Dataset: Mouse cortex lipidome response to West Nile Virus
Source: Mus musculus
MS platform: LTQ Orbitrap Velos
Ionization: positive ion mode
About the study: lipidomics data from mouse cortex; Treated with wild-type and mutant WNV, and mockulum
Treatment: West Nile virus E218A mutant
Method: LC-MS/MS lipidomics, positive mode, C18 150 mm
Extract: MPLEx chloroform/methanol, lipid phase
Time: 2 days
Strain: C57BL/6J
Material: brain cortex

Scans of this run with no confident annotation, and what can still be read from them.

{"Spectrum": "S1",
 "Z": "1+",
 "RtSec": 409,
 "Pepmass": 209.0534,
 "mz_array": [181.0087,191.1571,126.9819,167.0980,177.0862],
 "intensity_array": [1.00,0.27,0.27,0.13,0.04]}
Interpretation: Best ion formula, uncertain: C12H12ClO+. The selected precursor is its M+2 isotope peak.

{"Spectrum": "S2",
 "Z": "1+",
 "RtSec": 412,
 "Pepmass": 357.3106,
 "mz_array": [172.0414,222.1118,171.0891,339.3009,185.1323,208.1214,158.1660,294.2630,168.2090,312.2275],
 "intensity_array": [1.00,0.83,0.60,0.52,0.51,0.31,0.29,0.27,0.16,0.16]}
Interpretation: Best ion formula, uncertain: C20H41N2O3+. This scan alone may not settle the call. Much of the strong signal is not assigned to this ion.

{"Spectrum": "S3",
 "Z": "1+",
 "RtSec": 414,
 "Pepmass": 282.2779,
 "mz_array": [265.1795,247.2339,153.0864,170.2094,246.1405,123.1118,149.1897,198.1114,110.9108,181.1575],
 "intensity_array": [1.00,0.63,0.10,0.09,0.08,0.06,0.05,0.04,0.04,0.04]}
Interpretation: Best ion formula, uncertain: C18H36NO+. Much of the strong signal is not assigned to this ion.

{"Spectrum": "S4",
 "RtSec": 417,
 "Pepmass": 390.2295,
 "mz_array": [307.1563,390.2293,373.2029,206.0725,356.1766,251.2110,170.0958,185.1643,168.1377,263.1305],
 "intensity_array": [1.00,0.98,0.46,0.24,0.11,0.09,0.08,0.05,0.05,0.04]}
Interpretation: Candidate ion formulas, none certain: C22H33ClN3O+ 0.26. Precursor loses NH3 to 373.2029. Fragments with one fitting formula: 170.0958 C12H12N+.

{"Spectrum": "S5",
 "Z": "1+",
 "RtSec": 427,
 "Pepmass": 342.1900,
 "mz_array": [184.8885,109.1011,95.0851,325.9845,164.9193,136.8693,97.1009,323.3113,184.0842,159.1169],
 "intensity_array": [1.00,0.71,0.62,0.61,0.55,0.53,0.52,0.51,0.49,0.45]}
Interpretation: Best ion formula, uncertain: C17H28NO6+. This scan alone may not settle the call.

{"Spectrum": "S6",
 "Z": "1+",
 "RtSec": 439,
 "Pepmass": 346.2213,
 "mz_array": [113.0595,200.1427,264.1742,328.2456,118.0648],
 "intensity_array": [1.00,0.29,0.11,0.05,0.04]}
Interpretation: Candidate ion formulas, none certain: C17H32NO6+ 0.50. Fragments with one fitting formula: 113.0595 C6H9O2+.

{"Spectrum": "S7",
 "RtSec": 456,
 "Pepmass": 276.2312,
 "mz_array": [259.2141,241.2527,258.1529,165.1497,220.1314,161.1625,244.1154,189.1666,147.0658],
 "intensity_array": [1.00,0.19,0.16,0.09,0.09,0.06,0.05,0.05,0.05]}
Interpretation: Composition C18H30NO+; not identified further. This scan alone may not settle the call. Much of the strong signal is not assigned to this ion.

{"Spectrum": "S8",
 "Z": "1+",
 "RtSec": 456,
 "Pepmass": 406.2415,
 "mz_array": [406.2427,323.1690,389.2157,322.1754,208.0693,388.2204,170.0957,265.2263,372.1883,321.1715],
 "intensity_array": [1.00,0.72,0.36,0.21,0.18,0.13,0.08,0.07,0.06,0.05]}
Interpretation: Precursor loses NH3 to 389.2157. Fragments with one fitting formula: 170.0957 C12H12N+.

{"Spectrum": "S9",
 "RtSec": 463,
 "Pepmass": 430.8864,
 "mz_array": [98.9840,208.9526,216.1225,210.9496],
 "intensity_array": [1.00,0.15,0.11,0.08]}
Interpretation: Reads as inorganic or metal-containing ion. Estimated probability 0.80.

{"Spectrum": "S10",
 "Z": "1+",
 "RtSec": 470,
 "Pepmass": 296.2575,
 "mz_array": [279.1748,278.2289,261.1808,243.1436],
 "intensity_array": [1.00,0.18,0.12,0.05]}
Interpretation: Composition C18H34NO2+; not identified further. This scan alone may not settle the call. Much of the strong signal is not assigned to this ion.

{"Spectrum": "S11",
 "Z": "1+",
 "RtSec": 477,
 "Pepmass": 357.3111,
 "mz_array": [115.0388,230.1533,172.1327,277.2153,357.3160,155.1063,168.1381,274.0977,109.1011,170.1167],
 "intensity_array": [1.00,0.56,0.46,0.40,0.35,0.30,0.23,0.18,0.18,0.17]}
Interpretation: Fragments with one fitting formula: 168.1381 C10H18NO+, 155.1063 C9H15O2+, 115.0388 C5H7O3+, 109.1011 C8H13+.

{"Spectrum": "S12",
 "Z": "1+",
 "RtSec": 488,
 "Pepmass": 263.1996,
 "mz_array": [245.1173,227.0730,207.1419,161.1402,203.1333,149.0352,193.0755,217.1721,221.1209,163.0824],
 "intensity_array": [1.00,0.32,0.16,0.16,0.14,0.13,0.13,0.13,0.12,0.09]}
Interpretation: Composition C17H27O2+; not identified further. This scan alone may not settle the call. Much of the strong signal is not assigned to this ion.

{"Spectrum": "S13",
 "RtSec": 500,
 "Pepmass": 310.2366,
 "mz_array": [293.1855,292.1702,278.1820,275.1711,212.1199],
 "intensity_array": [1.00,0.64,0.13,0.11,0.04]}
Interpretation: Best ion formula, uncertain: C18H32NO3+. This ion alone may not settle the call. Much of the strong signal is not assigned to this ion.

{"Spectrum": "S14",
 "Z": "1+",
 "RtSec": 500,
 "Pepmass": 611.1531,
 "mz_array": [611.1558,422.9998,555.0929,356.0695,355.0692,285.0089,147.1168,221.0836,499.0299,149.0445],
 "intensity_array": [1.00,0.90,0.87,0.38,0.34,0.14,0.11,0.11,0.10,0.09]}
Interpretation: Precursor loses C4H8 to 555.0929. Fragments with one fitting formula: 147.1168 C11H15+.

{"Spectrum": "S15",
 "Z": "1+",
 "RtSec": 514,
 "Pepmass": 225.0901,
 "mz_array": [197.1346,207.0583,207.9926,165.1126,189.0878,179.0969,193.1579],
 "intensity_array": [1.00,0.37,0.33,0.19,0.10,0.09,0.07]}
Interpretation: Composition C15H13O2+; not identified further. This scan alone may not settle the call. Much of the strong signal is not assigned to this ion.

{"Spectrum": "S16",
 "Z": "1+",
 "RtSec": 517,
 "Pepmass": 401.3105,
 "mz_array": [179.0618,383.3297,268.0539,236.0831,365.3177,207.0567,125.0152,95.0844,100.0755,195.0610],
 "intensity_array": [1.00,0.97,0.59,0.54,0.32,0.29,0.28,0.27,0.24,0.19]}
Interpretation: Fragments with one fitting formula: 100.0755 C5H10NO+.

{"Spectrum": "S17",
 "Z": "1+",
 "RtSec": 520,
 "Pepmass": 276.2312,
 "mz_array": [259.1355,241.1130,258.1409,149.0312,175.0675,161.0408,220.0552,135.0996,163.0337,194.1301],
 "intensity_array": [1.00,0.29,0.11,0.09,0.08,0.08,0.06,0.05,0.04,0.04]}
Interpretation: Composition C18H30NO+; not identified further. This scan alone may not settle the call. Much of the strong signal is not assigned to this ion.

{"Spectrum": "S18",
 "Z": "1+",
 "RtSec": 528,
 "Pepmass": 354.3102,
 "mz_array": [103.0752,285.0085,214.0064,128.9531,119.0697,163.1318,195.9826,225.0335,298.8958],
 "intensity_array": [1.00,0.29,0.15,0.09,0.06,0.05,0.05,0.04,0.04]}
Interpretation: Reads as siloxane background ion. This scan alone may not settle the call. Estimated probability 0.93.

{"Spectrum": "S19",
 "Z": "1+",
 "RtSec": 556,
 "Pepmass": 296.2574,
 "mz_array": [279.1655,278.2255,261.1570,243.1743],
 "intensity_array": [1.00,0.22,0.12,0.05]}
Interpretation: Composition C18H34NO2+; not identified further. This scan alone may not settle the call. Much of the strong signal is not assigned to this ion.

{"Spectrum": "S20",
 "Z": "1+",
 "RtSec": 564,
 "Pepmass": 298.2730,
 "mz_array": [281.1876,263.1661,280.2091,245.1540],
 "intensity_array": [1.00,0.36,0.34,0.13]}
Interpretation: Best ion formula, uncertain: C18H36NO2+. This scan alone may not settle the call. Much of the strong signal is not assigned to this ion.

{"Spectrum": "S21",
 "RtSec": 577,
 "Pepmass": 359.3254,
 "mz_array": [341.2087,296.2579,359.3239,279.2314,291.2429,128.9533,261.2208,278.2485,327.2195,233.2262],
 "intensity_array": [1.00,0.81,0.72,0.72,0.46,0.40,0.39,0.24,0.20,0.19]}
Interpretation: Best ion formula, uncertain: C20H43N2O3+. This scan alone may not settle the call.

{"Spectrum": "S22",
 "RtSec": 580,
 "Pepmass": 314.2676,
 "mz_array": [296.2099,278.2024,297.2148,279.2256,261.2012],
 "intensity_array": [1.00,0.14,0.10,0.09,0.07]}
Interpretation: Best ion formula, uncertain: C18H36NO3+. Much of the strong signal is not assigned to this ion.

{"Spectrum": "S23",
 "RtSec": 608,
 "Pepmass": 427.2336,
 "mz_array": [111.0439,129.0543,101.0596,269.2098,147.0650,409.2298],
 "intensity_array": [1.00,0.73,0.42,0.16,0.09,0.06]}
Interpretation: Fragments with one fitting formula: 129.0543 C6H9O3+, 111.0439 C6H7O2+, 101.0596 C5H9O2+.

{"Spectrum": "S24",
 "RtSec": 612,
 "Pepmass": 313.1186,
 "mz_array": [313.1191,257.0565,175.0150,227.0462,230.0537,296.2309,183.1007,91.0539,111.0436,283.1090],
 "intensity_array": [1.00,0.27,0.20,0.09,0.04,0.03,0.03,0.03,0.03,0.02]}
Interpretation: Candidate ion formulas, none certain: C15H22O5P+ 0.30. Precursor loses C4H8 to 257.0565. Fragments with one fitting formula: 91.0539 C7H7+.

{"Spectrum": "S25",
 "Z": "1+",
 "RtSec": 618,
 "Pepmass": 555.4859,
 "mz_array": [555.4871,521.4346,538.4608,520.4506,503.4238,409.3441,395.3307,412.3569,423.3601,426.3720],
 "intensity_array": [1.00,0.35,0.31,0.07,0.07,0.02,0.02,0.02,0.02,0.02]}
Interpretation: Best ion formula, uncertain: C36H63N2O2+. This scan alone may not settle the call.

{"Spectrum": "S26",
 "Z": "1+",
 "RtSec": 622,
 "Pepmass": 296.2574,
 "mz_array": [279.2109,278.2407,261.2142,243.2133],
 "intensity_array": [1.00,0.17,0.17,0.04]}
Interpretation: Composition C18H34NO2+; not identified further. This scan alone may not settle the call. Much of the strong signal is not assigned to this ion.

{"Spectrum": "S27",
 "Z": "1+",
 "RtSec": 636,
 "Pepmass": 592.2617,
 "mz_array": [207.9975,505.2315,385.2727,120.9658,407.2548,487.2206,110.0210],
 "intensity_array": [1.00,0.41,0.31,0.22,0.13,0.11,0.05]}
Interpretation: Probably LPS 22:6, C28H44NO9P, as [M+Na]+. Estimated probability 0.79.
Fragment ions: 110.0210 C3H5NNaO2+; 207.9975 C3H8NNaO6P+; 385.2727 C25H37O3+; 487.2206 C25H37NaO6P+

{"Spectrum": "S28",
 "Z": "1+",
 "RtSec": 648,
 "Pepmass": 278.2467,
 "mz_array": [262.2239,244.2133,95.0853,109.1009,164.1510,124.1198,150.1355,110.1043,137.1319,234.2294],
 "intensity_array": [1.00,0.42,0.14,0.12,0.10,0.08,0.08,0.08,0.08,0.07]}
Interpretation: Composition C18H32NO+; not identified further. This scan alone may not settle the call. Much of the strong signal is not assigned to this ion.

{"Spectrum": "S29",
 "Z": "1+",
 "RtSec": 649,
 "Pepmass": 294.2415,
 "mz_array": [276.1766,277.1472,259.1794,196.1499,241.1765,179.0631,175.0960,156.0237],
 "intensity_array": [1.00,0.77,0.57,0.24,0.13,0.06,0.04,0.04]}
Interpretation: Composition C18H32NO2+; not identified further. This scan alone may not settle the call. Much of the strong signal is not assigned to this ion.

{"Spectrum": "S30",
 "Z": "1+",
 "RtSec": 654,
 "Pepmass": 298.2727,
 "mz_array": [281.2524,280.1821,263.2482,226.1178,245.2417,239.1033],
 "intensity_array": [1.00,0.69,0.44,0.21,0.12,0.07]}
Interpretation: Composition C18H36NO2+; not identified further. Much of the strong signal is not assigned to this ion.

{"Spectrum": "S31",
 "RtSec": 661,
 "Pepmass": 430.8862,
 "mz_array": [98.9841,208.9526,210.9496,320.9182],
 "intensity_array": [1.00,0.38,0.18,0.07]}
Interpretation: Reads as inorganic or metal-containing ion. Estimated probability 0.80.

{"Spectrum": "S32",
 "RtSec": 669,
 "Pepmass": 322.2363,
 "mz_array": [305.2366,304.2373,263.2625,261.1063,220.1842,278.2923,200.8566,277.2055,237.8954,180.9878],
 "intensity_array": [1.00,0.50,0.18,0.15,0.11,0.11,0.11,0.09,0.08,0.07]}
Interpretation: Best ion formula, uncertain: C19H32NO3+.

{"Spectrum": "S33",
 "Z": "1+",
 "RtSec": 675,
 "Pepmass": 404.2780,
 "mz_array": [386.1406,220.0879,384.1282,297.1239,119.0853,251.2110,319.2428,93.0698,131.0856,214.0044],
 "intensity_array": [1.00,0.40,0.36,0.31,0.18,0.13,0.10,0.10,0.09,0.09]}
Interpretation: Fragments with one fitting formula: 131.0856 C10H11+, 119.0853 C9H11+, 93.0698 C7H9+.

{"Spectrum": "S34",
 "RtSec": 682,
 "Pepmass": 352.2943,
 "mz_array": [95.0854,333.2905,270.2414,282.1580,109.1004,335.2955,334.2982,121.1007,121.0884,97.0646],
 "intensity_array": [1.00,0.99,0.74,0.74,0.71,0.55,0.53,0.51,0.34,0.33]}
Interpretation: Best ion formula, uncertain: C20H38N3O2+. This scan alone may not settle the call. Estimated probability 0.76.
Fragment ions: 95.0854 C7H11+; 97.0646 C6H9O+; 109.1004 C8H13+; 121.0884 C8H11N+•; 121.1007 C9H13+; 270.2414 C16H32NO2+
